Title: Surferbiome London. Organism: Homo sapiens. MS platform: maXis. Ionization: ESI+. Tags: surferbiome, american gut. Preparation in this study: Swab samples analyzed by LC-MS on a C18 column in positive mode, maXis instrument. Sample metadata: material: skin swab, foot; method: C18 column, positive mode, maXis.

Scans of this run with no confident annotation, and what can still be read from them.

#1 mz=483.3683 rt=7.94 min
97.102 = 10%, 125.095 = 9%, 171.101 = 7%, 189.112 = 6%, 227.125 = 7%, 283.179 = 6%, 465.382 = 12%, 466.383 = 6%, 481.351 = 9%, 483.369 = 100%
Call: Ion formula probably C28H51O6+. May be an in-source fragment.

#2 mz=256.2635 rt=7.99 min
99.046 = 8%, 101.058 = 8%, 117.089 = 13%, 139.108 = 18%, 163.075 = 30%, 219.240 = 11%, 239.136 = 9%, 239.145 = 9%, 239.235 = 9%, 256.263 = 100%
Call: Ion formula probably C16H34NO+.

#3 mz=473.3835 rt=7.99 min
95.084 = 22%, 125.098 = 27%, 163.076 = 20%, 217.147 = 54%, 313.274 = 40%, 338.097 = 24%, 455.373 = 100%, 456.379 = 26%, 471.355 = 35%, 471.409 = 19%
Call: The ion is C27H53O6+. This scan alone may not settle the call. Some main peaks are unassigned, so the spectrum may be mixed.
